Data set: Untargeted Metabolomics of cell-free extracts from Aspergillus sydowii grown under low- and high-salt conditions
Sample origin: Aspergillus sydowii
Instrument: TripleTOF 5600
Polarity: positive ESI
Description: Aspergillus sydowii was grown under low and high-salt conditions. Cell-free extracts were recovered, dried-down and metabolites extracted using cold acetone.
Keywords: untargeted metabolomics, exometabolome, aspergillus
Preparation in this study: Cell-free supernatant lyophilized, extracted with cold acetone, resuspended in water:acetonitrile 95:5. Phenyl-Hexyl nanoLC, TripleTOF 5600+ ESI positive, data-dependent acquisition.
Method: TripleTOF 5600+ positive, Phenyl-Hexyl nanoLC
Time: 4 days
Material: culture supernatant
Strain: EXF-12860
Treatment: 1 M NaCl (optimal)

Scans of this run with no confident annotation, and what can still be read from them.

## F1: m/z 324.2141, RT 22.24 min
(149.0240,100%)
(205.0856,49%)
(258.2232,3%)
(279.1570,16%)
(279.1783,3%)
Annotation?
[M+NH4]+ of C18H26O4; a weak lead is 2-O-(3-methylbutyl) 1-O-pentyl benzene-1,2-dicarboxylate, CCCCCOC(=O)c1ccccc1C(=O)OCCC(C)C or something close to it. Likely class: Benzene and substituted derivatives.
Peak formulas, by exact mass: 149.0240 = C8H5O3+ | 279.1570 = C16H23O4+

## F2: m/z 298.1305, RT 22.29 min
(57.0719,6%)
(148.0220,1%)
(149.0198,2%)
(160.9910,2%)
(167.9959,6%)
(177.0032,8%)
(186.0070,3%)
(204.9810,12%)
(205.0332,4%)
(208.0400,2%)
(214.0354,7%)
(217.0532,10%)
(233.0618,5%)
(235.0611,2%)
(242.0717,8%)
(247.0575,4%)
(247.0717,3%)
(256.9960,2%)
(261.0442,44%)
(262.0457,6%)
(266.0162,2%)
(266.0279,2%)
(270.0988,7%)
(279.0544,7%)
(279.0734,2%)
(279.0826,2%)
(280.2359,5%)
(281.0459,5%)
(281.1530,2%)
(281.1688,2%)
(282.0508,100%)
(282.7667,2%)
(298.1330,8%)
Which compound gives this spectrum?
Reads as metal adduct ion.

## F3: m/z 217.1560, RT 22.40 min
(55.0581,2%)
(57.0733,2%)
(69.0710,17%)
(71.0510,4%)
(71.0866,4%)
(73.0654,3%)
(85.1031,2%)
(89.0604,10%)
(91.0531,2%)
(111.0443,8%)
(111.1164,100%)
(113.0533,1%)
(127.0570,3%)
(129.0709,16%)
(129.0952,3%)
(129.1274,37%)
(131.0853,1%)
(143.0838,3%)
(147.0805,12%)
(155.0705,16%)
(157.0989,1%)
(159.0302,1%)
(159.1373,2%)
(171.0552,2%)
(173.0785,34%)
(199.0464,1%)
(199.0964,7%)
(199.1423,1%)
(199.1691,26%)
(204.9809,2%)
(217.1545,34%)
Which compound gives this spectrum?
Small ions: 111.1164 C8H15+, 89.0604 C4H9O2+, 69.0710 C5H9+.

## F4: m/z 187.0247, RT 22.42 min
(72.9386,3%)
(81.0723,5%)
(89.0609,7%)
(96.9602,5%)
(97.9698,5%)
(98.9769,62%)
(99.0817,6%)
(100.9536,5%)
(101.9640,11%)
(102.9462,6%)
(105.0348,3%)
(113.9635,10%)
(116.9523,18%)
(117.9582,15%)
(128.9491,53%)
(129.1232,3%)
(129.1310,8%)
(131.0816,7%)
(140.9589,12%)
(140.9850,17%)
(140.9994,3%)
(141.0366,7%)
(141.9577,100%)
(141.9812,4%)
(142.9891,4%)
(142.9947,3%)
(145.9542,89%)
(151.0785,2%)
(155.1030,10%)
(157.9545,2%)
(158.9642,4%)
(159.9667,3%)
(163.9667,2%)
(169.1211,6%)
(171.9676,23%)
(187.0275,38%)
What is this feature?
Reads as inorganic or metal-containing ion.

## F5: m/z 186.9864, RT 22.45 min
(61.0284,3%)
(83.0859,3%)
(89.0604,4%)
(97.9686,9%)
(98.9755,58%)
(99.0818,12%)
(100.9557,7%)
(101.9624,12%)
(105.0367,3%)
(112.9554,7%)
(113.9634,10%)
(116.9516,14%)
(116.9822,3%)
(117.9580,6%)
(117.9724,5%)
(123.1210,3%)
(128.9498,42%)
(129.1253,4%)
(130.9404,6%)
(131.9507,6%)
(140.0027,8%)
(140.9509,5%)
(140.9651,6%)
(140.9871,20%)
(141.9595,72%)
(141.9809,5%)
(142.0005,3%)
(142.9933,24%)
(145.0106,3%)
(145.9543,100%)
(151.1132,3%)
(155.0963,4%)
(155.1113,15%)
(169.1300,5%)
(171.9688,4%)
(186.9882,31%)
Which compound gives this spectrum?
Reads as inorganic or metal-containing ion.

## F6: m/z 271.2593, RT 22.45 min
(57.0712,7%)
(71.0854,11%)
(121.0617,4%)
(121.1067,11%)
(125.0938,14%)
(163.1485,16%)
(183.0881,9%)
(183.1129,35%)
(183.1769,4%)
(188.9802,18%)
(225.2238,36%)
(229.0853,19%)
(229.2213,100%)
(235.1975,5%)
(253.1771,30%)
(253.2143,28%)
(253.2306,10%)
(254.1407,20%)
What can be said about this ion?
Ion formula probably C17H35O2+. This scan alone may not settle the call.

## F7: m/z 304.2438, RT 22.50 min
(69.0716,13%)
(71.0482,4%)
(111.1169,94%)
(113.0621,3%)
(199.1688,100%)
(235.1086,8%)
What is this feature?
[M+NH4]+ of C16H30O4, probably 2,2,4-Trimethyl-1,3-pentadienol diisobutyrate, CC(C)C(=O)OCC(C)(C)C(OC(=O)C(C)C)C(C)C. Likely class: Carboxylic acids and derivatives.
Peak formulas, by exact mass: 69.0716 = C5H9+ | 111.1169 = C8H15+ | 199.1688 = C12H23O2+
Candidates for C16H30O4 [M+NH4]+, with the chance of each: 2,2,4-Trimethyl-1,3-pentadienol diisobutyrate, CC(C)C(=O)OCC(C)(C)C(OC(=O)C(C)C)C(C)C, p=87% | something else, p=13%

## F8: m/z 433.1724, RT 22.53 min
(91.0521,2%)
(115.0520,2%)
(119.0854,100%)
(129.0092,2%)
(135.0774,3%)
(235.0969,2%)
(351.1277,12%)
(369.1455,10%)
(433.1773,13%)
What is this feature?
Formula candidates: C20H25N4O7+ (score 0.16, explains 94%).

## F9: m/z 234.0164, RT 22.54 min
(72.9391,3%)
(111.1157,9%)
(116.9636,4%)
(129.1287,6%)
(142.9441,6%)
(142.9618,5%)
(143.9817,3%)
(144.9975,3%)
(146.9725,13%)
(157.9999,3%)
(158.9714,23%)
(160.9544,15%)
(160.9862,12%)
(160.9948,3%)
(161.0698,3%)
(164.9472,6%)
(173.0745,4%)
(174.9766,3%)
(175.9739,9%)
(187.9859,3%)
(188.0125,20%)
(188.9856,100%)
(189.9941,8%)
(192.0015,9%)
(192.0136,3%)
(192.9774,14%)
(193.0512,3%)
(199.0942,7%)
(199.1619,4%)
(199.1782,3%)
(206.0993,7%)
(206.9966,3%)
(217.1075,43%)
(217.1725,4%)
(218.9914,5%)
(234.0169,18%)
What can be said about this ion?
Reads as inorganic or metal-containing ion.

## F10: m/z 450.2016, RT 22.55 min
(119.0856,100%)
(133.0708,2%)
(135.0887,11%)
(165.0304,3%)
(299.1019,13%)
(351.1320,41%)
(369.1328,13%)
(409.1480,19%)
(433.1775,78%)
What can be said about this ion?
Formula candidates: C25H28N3O5+ (score 0.64, explains 87%); C23H29N3NaO5+ (score 0.09, explains 87%). The first would be C25H27N3O5 as [M+H]+. Assuming C25H28N3O5+: peaks explained: 433.1775 C25H25N2O5+, 351.1320 C20H19N2O4+, 299.1019 C16H15N2O4+, 119.0856 C9H11+. Losses from the precursor: NH3 to 433.1775.

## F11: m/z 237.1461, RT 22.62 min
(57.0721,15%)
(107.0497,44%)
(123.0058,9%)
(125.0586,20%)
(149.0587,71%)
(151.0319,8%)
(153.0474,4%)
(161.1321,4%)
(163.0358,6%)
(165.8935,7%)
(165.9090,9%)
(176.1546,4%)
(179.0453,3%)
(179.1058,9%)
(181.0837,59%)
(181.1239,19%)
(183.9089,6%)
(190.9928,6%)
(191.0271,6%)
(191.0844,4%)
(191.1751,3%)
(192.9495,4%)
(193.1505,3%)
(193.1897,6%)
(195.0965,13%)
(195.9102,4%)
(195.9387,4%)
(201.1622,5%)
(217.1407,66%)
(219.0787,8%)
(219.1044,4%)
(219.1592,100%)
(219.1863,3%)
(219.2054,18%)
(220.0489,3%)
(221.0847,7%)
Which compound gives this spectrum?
Losses from the precursor: HF to 217.1407, C4H8 to 181.0837.

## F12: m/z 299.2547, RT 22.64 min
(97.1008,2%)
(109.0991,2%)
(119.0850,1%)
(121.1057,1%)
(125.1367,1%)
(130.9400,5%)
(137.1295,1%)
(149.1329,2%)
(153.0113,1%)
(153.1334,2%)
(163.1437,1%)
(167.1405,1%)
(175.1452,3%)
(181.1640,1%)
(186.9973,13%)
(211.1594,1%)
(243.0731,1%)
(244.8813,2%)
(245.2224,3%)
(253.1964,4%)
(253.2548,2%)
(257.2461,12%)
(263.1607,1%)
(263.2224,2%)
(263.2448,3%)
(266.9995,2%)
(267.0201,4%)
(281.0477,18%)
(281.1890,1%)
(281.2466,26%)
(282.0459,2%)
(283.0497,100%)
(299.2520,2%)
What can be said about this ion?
Ion formula probably C18H35O3+. Some main peaks are unassigned, so the spectrum may be mixed.

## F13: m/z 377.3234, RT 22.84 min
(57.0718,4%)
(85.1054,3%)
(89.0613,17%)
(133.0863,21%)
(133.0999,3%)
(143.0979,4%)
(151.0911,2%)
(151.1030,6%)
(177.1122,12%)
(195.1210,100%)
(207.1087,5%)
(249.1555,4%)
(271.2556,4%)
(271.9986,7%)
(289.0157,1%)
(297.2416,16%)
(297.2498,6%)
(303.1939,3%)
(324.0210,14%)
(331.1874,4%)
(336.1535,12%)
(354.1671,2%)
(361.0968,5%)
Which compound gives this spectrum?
Ion formula probably C21H45O5+. This ion alone may not settle the call.
Peak formulas, by exact mass: 195.1210 = C8H19O5+ | 297.2416 = C18H33O3+

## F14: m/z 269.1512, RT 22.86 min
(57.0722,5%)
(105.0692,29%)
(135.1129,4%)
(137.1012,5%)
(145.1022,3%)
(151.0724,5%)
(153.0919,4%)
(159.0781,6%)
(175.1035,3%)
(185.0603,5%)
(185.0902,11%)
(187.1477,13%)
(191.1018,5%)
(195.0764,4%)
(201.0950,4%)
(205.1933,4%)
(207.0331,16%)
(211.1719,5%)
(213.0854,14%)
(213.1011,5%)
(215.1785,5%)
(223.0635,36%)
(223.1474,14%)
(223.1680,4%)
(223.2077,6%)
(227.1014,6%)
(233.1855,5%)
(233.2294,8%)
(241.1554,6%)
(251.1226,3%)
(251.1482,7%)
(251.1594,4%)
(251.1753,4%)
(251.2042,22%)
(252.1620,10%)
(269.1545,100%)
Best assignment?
Losses from the precursor: CO to 241.1554, CH2O2 to 223.1474.

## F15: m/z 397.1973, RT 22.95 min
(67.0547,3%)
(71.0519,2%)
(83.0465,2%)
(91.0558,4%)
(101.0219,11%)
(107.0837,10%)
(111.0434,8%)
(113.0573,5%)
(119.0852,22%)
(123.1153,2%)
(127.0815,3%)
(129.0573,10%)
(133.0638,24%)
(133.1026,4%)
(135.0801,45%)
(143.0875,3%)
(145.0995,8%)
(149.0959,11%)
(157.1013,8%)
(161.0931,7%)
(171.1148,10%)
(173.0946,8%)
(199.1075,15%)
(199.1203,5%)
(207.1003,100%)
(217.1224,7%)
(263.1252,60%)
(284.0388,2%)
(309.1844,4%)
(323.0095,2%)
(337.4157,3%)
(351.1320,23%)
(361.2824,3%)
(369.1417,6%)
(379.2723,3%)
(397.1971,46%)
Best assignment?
Ion formula probably C24H29O5+.
Peak formulas, by exact mass: 101.0219 = C4H5O3+ | 107.0837 = C8H11+ | 111.0434 = C6H7O2+ | 119.0852 = C9H11+ | 133.0638 = C9H9O+ | 135.0801 = C9H11O+ | 145.0995 = C11H13+ | 149.0959 = C10H13O+ | 157.1013 = C12H13+ | 173.0946 = C12H13O+ | 207.1003 = C12H15O3+ | 217.1224 = C14H17O2+ | 263.1252 = C15H19O4+ | 309.1844 = C21H25O2+ | 397.1971 = C24H29O5+ precursor
Candidates for C24H30O6 [M+H-H2O]+, with the chance of each: Dimethyldibenzylidene sorbitol, Cc1ccc(C2OC3COC(c4ccc(C)c(C)c4)OC3C(C(O)CO)O2)cc1C, p=10% | Cc1cc(C)cc(C2OC3COC(c4cc(C)cc(C)c4)OC3C(C(O)CO)O2)c1, p=3% | something else, p=87%

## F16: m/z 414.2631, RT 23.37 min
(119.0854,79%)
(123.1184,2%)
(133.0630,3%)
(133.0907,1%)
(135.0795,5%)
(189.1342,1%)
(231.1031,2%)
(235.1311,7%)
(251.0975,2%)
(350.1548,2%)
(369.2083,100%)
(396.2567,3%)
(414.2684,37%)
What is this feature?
Formula candidates: C25H36NO4+ (score 0.70, explains 84%). The first would be C25H35NO4 as [M+H]+. Assuming C25H36NO4+: main product ions: 369.2083 C23H29O4+, 235.1311 C14H19O3+, 135.0795 C9H11O+, 119.0854 C9H11+. Losses from the precursor: C2H7N to 369.2083.
